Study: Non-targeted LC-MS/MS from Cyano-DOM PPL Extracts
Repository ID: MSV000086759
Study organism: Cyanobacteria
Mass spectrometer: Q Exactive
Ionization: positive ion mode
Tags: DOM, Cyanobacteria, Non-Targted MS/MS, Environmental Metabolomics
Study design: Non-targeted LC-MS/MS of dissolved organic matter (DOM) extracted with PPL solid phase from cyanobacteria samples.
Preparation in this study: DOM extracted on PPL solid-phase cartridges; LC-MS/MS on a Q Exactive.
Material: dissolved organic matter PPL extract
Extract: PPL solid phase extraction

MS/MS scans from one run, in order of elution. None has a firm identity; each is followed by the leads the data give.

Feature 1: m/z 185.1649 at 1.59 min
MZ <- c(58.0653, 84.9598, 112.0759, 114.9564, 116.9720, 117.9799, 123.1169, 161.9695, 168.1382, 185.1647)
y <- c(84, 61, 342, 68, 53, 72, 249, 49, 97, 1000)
ann <- c("C3H8N+ loss of C7H13NO", NA, "C6H10NO+ loss of C4H11N", NA, NA, NA, "C9H15+ loss of CH6N2O", NA, "C10H18NO+ loss of NH3", "C10H21N2O+ (precursor)")
ID: Tentative composition C10H21N2O+. Confidence 0.81.

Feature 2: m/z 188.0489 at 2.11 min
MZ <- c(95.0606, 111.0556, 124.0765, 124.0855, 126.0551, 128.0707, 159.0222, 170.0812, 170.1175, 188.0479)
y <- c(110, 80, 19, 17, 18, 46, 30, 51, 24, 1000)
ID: Small ions: 124.0765 C7H10NO+, 111.0556 C5H7N2O+, 95.0606 C5H7N2+.

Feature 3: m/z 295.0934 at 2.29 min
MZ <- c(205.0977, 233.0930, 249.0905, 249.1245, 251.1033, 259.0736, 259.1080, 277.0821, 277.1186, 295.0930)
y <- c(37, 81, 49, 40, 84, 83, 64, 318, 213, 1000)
ann <- c("C11H13N2O2+ loss of C2H2O4", "C12H13N2O3+ loss of CH2O3", NA, NA, "C12H15N2O4+ loss of CO2", NA, NA, "C13H13N2O5+ loss of H2O", NA, "C13H15N2O6+ (precursor)")
ID: Tentative composition C13H15N2O6+. Confidence 0.84.

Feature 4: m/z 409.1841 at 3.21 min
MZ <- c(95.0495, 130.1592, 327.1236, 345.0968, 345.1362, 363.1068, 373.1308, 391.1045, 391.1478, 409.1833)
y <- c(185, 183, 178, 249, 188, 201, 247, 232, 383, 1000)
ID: Tentative composition C16H34KO9+. Another ion of the same compound would help confirm this.

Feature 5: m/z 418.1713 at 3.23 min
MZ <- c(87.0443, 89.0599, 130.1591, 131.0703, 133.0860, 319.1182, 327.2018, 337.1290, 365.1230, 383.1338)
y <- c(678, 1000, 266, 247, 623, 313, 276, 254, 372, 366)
ann <- c("C4H7O2+", "C4H9O2+", NA, "C6H11O3+", "C6H13O3+", "C17H19O6+ loss of CH9NO4", NA, "C17H21O7+ loss of CH7NO3", "C18H21O8+ loss of 2 H2O + NH3", "C18H23O9+ loss of H2O + NH3")
ID: Tentative composition C18H28NO10+. Confidence 0.75.

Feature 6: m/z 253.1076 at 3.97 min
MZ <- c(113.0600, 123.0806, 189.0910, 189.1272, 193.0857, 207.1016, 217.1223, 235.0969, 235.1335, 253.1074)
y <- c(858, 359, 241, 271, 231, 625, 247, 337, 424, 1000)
ann <- c("C6H9O2+ loss of C7H8O3", "C8H11O+ loss of C5H6O4", "C12H13O2+ loss of CH2O2 + H2O", NA, "C11H13O3+ loss of C2H4O2", "C12H15O3+ loss of CH2O2", NA, "C13H15O4+ loss of H2O", NA, "C13H17O5+ (precursor)")
ID: C13H17O5+; most likely C13H16O5 as [M+H]+. No structure assigned. Confidence 0.87.

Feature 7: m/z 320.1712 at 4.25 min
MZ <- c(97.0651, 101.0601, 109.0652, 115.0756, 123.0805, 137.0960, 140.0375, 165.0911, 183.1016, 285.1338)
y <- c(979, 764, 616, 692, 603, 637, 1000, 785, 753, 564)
ann <- c("C6H9O+", "C5H9O2+", "C7H9O+", "C6H11O2+", "C8H11O+ loss of C6H15NO6", "C9H13O+ loss of C5H13NO6", NA, "C10H13O2+ loss of C4H13NO5", "C10H15O3+ loss of C4H11NO4", "C14H21O6+ loss of H2O + NH3")
ID: C14H26NO7+; most likely C14H22O7 as [M+NH4]+. No structure assigned. Confidence 0.90.

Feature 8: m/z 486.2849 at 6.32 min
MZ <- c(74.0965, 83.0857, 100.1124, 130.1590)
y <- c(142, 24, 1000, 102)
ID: Candidate ion formulas, none certain: C28H40NO6+ (score 0.51, explains 100%); C21H45NO9P+ (score 0.14, explains 100%). Under C28H40NO6+: peaks explained: 130.1590 C8H20N+, 100.1124 C6H14N+, 74.0965 C4H12N+.

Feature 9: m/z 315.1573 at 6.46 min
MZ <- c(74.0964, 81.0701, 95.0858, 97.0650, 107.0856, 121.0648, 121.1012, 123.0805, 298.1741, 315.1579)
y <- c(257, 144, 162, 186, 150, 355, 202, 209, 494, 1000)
ann <- c(NA, "C6H9+", "C7H11+", "C6H9O+", "C8H11+", "C8H9O+ loss of C9H15NaO3", "C9H13+ loss of C8H11NaO4", "C8H11O+ loss of C9H13NaO3", NA, "C17H24NaO4+ (precursor)")
ID: Tentative composition C17H24NaO4+. Confidence 0.57.

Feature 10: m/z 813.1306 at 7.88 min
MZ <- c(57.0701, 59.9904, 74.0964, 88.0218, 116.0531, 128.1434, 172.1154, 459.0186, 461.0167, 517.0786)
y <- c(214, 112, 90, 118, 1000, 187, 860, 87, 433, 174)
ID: Small ions: 128.1434 C8H18N+, 74.0964 C4H12N+, 57.0701 C4H9+.

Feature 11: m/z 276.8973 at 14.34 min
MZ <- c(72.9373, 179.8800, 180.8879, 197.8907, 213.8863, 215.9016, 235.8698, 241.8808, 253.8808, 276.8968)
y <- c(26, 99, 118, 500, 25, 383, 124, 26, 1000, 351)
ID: Likely inorganic or metal-containing ion. Confidence 0.80.
